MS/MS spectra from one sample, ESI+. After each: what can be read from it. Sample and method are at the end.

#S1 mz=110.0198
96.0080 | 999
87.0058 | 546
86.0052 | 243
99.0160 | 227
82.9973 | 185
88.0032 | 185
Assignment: Likely magnesium adduct ion: MgC2H7O2Na+. Retention time: 3.9 min.

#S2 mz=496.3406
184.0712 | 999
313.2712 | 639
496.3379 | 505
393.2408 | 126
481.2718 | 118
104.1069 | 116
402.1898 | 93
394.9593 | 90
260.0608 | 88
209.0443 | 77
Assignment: The ion is C24H51NO7P+. Retention time: 4.0 min.

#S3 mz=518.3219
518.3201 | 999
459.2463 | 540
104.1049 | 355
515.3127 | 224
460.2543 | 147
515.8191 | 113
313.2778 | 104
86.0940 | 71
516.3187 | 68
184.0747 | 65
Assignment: The ion is C24H50NNaO7P+. A better scan would help confirm this. Retention time: 4.1 min.

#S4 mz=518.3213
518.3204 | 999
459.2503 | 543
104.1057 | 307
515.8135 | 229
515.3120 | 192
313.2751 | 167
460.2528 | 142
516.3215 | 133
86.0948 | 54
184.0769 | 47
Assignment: The ion is C24H50NNaO7P+. A better scan would help confirm this. Retention time: 4.1 min.

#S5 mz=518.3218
518.3220 | 999 = C24H50NNaO7P+ (precursor)
459.2497 | 646 = C21H41NaO7P+
104.1079 | 371 = C5H14NO+
515.3140 | 162
515.8105 | 162
313.2783 | 90 = C22H35N+•
460.2472 | 78 = C20H40NNaO7P+
184.0692 | 71
461.1660 | 67
461.2462 | 66
Assignment: Likely the lipid LPC 16:0 (C24H50NO7P, [M+Na]+). Retention time: 4.2 min.

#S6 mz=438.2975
438.2977 | 999 = C21H45NO6P+ (precursor)
266.2827 | 343 = C18H36N+
284.2971 | 76 = C18H38NO+
267.2917 | 68
285.2894 | 51
420.2886 | 43 = C21H43NO5P+
364.2780 | 33
395.2585 | 31 = C19H40O6P+
381.2042 | 30
202.9552 | 29
Assignment: Tentatively the lipid LPE O-16:1 (C21H44NO6P, [M+H]+). Retention time: 4.3 min.

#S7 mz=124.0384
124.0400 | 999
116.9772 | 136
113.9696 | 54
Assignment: Ion formula probably C6H6NO2+. A better scan would help confirm this. Retention time: 4.3 min.

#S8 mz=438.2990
438.2982 | 999 = C21H45NO6P+ (precursor)
266.2855 | 318 = C18H36N+
284.2946 | 93 = C18H38NO+
420.2885 | 53 = C21H43NO5P+
267.2881 | 51
155.0100 | 34 = C3H8O5P+
364.2634 | 29 = C18H39NO4P+
285.2962 | 16
395.2622 | 14
268.2919 | 12
Assignment: Likely the lipid LPE O-16:1 (C21H44NO6P, [M+H]+). Retention time: 4.3 min.

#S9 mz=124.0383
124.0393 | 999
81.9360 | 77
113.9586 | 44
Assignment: Ion formula probably C6H6NO2+. A better scan would help confirm this. Retention time: 4.3 min.

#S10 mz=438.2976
438.2975 | 999 = C21H45NO6P+ (precursor)
266.2838 | 248 = C18H36N+
284.2917 | 137
420.2876 | 65 = C21H43NO5P+
267.2859 | 61
364.2574 | 51
395.2592 | 34 = C19H40O6P+
155.0064 | 24
285.2964 | 22
285.2640 | 17
Assignment: Tentatively the lipid LPE O-16:1 (C21H44NO6P, [M+H]+). A better scan would help confirm this. Retention time: 4.3 min.

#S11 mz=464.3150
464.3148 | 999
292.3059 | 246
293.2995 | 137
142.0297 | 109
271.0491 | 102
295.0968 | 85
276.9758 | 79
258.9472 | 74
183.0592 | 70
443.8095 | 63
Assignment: Ion formula probably C23H47NO6P+. Retention time: 4.5 min.

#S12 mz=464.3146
464.3131 | 999 = C23H47NO6P+ (precursor)
292.2997 | 248 = C20H38N+
310.3106 | 96 = C20H40NO+
446.3087 | 68
293.2988 | 53
155.0121 | 34
447.3027 | 32
311.3129 | 32
173.0164 | 22
417.1320 | 22
Assignment: Tentatively the lipid LPE O-18:2 (C23H46NO6P, [M+H]+). Retention time: 4.5 min.

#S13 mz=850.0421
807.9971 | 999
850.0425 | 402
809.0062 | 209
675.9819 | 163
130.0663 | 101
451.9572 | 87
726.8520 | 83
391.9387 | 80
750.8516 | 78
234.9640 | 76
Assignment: Precursor loses C3H6 to 807.9971. Retention time: 4.6 min.

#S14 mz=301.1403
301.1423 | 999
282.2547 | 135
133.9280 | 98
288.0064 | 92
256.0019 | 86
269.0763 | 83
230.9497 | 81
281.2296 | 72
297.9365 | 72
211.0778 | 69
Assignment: Ion formula probably C16H22NaO4+. A better scan would help confirm this. Retention time: 4.7 min.

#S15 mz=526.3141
341.3052 | 999 = C21H41O3+
342.3063 | 263
526.3106 | 102 = C24H49NO9P+ (precursor)
253.0526 | 76
222.0911 | 72
354.3053 | 71
242.0551 | 69
443.0090 | 63
135.0918 | 62
468.0432 | 62
Assignment: Ion formula probably C24H49NO9P+. Retention time: 4.7 min.

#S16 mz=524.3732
184.0741 | 999 = C5H15NO4P+
524.3692 | 415 = C26H55NO7P+ (precursor)
341.3030 | 350 = C21H41O3+
185.0811 | 76 = C9H13O4+
422.8979 | 50
86.0945 | 44
516.4828 | 32
Assignment: The ion is C26H55NO7P+. Class: Glycerophospholipids. A better scan would help confirm this. Retention time: 4.9 min.

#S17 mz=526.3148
184.0729 | 999 = C5H15NO4P+
524.3730 | 976
341.3063 | 755 = C21H41O3+
104.1066 | 258 = C5H14NO+
526.3153 | 166 = C24H49NO9P+ (precursor)
88.0383 | 140 = C3H6NO2+
508.3065 | 134 = C24H47NO8P+
342.3049 | 105
155.0091 | 97
421.2736 | 94 = C21H42O6P+
Assignment: Likely the lipid LPS 18:0 (C24H48NO9P, [M+H]+). Retention time: 5.0 min.

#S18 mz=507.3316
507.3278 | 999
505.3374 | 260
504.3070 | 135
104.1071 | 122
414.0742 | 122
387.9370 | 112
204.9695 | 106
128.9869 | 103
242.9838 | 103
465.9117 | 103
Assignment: Ion formula probably C27H48NaO7+. This ion alone may not settle the call. Retention time: 5.1 min.

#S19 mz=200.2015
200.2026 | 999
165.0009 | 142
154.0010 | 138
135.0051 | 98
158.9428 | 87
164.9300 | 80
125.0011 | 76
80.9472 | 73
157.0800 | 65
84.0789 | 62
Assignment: Ion formula probably C12H26NO+. Retention time: 5.1 min.

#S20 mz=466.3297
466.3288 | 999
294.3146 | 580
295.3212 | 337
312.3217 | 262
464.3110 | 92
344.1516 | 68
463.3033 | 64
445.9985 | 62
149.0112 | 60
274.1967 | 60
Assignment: Tentatively the lipid LPE O-18:1 (C23H48NO6P, [M+H]+). Retention time: 5.2 min.

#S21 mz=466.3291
466.3268 | 999 = C23H49NO6P+ (precursor)
294.3177 | 371 = C20H40N+
198.0508 | 51
392.2945 | 51 = C20H43NO4P+
312.3269 | 45 = C20H42NO+
242.0645 | 33
448.2990 | 32
239.2761 | 30
295.3266 | 30
434.2241 | 29
Assignment: Tentatively the lipid LPE O-18:1 (C23H48NO6P, [M+H]+). Retention time: 5.3 min.

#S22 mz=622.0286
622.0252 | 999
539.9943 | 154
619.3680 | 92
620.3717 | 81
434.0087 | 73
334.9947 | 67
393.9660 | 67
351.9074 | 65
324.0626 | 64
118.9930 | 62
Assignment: No annotation. Retention time: 6.0 min.

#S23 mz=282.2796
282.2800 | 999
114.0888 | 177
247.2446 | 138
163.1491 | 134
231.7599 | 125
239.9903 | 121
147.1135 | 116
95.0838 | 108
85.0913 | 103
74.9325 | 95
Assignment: Ion formula probably C18H36NO+. Retention time: 6.5 min.

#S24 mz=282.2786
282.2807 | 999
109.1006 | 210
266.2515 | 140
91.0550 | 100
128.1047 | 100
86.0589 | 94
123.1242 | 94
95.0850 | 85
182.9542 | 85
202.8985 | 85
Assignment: Likely formula C18H35NO ([M+H]+, ion C18H36NO+). Retention time: 6.5 min.

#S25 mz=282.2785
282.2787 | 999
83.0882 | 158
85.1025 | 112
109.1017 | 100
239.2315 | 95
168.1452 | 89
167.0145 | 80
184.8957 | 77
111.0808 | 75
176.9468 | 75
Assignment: Ion formula probably C18H36NO+. Retention time: 6.5 min.

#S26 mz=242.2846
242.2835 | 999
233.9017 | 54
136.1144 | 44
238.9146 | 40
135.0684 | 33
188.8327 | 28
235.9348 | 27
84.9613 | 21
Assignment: The ion is C16H36N+. Retention time: 7.0 min.

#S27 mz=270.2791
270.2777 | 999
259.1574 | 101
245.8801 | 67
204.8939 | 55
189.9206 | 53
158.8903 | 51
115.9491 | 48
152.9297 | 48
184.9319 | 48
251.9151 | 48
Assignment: Ion formula probably C17H36NO+. A better scan would help confirm this. Retention time: 7.3 min.

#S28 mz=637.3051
637.3074 | 999 = C23H46N6NaO13+ (precursor)
581.2421 | 631 = C19H38N6NaO13+
337.0221 | 251
525.1811 | 120 = C15H30N6NaO13+
393.0880 | 107
331.2123 | 106
313.2100 | 104
147.1158 | 95
582.2341 | 80
393.0460 | 73
Assignment: Ion formula probably C23H46N6NaO13+. Retention time: 7.3 min.
Candidates for C23H46N6O13 [M+Na]+, with the chance of each: 26% Neomycin, NCC1OC(OC2C(CO)OC(OC3C(O)C(N)CC(N)C3OC3OC(CN)C(O)C(O)C3N)C2O)C(N)C(O)C1O; 74% not listed

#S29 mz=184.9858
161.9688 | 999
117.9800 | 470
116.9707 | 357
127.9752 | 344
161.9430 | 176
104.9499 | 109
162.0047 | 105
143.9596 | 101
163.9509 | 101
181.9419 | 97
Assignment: Likely inorganic or metal-containing ion. Retention time: 7.6 min.

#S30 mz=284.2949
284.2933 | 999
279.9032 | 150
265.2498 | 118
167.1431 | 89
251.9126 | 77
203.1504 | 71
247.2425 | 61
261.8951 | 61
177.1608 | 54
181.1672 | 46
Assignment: Ion formula probably C18H38NO+. Retention time: 7.7 min.

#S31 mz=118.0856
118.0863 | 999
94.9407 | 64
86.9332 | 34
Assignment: Ion formula probably C5H12NO2+. A better scan would help confirm this. Retention time: 8.5 min.

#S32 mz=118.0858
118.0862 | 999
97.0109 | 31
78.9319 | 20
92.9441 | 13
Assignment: Ion formula probably C5H12NO2+. Retention time: 8.6 min.

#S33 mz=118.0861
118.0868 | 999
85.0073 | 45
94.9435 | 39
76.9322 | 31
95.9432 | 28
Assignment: The ion is C5H12NO2+. Retention time: 8.6 min.

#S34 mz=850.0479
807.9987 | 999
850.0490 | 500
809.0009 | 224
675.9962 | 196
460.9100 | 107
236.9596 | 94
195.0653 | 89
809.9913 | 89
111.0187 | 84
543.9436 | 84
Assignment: Precursor loses C3H6 to 807.9987. Retention time: 8.6 min.

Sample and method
Species: Mus musculus
MS platform: maXis
This injection: material: fluid; treatment: poly I:C, Streptococcus
Dataset: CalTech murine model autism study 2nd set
